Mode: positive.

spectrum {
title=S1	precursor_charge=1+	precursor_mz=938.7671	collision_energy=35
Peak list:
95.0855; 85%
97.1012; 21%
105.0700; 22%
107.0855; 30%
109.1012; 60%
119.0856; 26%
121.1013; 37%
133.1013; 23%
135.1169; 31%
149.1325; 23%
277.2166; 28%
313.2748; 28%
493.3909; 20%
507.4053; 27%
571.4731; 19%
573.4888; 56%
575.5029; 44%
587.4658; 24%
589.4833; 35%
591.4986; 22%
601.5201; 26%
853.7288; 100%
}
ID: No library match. Formula: undetermined. Small ions: 149.1325 C11H17+, 135.1169 C10H15+, 121.1013 C9H13+, 119.0856 C9H11+, 109.1012 C8H13+, 107.0855 C8H11+, 105.0700 C8H9+, 97.1012 C7H13+, 95.0855 C7H11+. Elutes at 8.2 min.

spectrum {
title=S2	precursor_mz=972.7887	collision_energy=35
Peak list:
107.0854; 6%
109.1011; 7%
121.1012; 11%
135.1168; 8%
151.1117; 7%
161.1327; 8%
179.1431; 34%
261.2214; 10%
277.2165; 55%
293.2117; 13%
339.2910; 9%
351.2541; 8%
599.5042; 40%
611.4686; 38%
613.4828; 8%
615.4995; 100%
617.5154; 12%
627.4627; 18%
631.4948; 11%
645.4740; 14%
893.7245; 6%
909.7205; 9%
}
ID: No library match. Formula: undetermined. Small ions: 161.1327 C12H17+, 151.1117 C10H15O+, 135.1168 C10H15+, 121.1012 C9H13+, 109.1011 C8H13+, 107.0854 C8H11+. Elutes at 8.2 min.

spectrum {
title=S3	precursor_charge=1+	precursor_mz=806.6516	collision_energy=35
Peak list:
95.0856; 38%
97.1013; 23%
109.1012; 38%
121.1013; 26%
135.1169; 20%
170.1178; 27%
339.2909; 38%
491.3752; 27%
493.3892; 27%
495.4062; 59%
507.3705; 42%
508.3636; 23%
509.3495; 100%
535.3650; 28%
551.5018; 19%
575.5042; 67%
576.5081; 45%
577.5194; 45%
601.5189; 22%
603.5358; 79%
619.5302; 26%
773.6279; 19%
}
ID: Best ion formula, uncertain: C48H88NO8+. (p = 0.80). Elutes at 8.2 min.
Peak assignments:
619.5302 C39H71O5+
603.5358 C39H71O4+
601.5189 C39H69O4+
577.5194 C37H69O4+
575.5042 C37H67O4+
551.5018 C35H67O4+
535.3650 C31H51O7+
509.3495 C29H49O7+
508.3636 C29H50NO6+
507.3705 C30H51O6+
495.4062 C30H55O5+
493.3892 C30H53O5+
491.3752 C30H51O5+
339.2909 C21H39O3+
170.1178 C9H16NO2+
135.1169 C10H15+
121.1013 C9H13+
109.1012 C8H13+
97.1013 C7H13+
95.0856 C7H11+

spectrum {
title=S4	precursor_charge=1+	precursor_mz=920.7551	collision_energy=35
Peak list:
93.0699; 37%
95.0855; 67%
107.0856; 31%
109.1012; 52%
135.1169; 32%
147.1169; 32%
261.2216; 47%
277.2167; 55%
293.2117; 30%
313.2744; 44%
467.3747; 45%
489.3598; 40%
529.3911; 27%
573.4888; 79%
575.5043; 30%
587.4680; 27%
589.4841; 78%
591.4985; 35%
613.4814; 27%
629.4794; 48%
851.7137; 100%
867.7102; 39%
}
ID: Best ion formula, uncertain: C55H102NO9+. (p = 0.71). Elutes at 8.2 min.
Peak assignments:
867.7102 C55H95O7+ (loss of 2 H2O + NH3)
591.4985 C37H67O5+
589.4841 C37H65O5+
587.4680 C37H63O5+
575.5043 C37H67O4+
573.4888 C37H65O4+
467.3747 C28H51O5+
313.2744 C19H37O3+
293.2117 C18H29O3+
277.2167 C18H29O2+
261.2216 C18H29O+
147.1169 C11H15+
135.1169 C10H15+
109.1012 C8H13+
107.0856 C8H11+
95.0855 C7H11+
93.0699 C7H9+

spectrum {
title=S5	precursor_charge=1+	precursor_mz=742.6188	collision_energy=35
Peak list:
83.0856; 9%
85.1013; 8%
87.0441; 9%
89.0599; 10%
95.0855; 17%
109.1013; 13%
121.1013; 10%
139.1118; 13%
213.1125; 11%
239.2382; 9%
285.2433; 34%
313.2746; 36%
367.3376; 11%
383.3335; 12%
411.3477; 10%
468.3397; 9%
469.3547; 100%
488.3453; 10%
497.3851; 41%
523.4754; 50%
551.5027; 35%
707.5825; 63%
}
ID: Best ion formula, uncertain: C43H84NO8+. The spectrum may be mixed. Elutes at 8.2 min.
Peak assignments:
707.5825 C43H79O7+ (loss of H2O + NH3)
551.5027 C35H67O4+
497.3851 C29H53O6+
469.3547 C27H49O6+
411.3477 C25H47O4+
367.3376 C27H43+
313.2746 C19H37O3+
285.2433 C17H33O3+
239.2382 C16H31O+
213.1125 C11H17O4+
139.1118 C9H15O+
121.1013 C9H13+
109.1013 C8H13+
95.0855 C7H11+
87.0441 C4H7O2+
85.1013 C6H13+
83.0856 C6H11+

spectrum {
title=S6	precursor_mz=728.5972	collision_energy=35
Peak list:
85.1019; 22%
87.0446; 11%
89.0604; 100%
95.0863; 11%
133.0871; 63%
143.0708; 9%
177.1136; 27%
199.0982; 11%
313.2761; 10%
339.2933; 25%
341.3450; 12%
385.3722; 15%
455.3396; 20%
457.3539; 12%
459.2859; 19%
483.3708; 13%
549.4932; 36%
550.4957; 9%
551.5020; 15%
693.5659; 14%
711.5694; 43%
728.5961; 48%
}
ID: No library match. Formula: undetermined. Mass differences fit NH3 to 711.5694. Small ions: 143.0708 C7H11O3+, 95.0863 C7H11+, 89.0604 C4H9O2+, 87.0446 C4H7O2+, 85.1019 C6H13+. Often a marker: 89.0604 (polyethylene glycol unit); isomers are possible. Elutes at 8.2 min.

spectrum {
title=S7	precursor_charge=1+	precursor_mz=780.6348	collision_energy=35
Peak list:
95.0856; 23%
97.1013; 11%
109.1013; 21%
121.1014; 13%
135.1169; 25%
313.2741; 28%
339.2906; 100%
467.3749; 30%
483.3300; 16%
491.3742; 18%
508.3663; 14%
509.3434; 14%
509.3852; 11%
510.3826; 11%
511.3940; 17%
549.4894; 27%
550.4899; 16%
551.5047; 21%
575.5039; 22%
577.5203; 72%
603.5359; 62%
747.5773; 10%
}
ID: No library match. Formula: undetermined. Small ions: 135.1169 C10H15+, 121.1014 C9H13+, 109.1013 C8H13+, 97.1013 C7H13+, 95.0856 C7H11+. Elutes at 8.2 min.

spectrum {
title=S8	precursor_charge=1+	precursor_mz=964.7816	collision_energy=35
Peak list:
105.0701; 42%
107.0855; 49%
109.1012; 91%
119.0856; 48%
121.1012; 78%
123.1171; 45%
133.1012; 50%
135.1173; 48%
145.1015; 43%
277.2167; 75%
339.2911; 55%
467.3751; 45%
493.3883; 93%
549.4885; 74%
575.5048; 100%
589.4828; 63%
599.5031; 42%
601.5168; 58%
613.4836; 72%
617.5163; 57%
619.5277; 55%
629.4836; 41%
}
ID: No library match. Formula: undetermined. Small ions: 145.1015 C11H13+, 135.1173 C10H15+, 123.1171 C9H15+, 121.1012 C9H13+, 119.0856 C9H11+, 109.1012 C8H13+, 107.0855 C8H11+, 105.0701 C8H9+. Elutes at 8.2 min.

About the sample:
Sample origin: Homo sapiens
Acquired on: Obitrap ID-X Tribrid
This injection: material: tibial bone; time: 2-10 days (fresh, pre-placement); clinical group: deceased body donor; decomposition stage: Fresh; method: reversed-phase C18, positive ESI, lipidomics
Title: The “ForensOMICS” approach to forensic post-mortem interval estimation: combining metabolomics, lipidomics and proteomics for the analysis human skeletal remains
